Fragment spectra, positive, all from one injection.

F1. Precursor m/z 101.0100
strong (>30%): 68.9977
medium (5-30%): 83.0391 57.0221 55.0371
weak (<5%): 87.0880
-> Likely inorganic or metal-containing ion. This scan alone may not settle the call. Confidence 0.78. Elutes at 91 s.

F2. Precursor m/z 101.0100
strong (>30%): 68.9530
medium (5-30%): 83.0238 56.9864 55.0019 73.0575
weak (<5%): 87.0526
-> Likely inorganic or metal-containing ion. Confidence 0.80. Elutes at 92 s.

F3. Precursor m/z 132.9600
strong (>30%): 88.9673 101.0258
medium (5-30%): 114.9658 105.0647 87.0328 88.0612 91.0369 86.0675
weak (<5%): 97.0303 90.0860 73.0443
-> Likely inorganic or metal-containing ion. This scan alone may not settle the call. Confidence 0.78. Elutes at 88 s.

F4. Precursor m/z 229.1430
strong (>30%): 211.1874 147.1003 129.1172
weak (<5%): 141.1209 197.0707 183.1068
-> The ion is C12H21O4+. This scan alone may not settle the call. Some main peaks are unassigned, so the spectrum may be mixed. Elutes at 87 s.

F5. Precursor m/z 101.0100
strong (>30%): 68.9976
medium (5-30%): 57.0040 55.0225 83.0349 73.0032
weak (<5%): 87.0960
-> Likely inorganic or metal-containing ion. This scan alone may not settle the call. Confidence 0.78. Elutes at 95 s.

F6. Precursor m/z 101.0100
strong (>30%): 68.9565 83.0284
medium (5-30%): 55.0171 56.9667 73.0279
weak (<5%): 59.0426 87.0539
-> Likely inorganic or metal-containing ion. This scan alone may not settle the call. Confidence 0.78. Elutes at 90 s.

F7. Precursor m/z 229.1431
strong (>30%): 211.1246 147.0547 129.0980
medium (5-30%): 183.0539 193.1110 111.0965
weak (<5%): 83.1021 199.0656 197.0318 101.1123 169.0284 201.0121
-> Ion formula probably C12H21O4+. This scan alone may not settle the call. Some main peaks are unassigned, so the spectrum may be mixed. Elutes at 89 s.

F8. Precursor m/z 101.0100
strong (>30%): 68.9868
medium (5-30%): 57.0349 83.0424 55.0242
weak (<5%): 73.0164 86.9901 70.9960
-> Likely inorganic or metal-containing ion. This scan alone may not settle the call. Confidence 0.78. Elutes at 93 s.

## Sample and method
Organism or sample type: Homo sapiens
Instrument: LTQ Orbitrap Velos (Thermo Scientific)
Sample: material: maternal plasma
Data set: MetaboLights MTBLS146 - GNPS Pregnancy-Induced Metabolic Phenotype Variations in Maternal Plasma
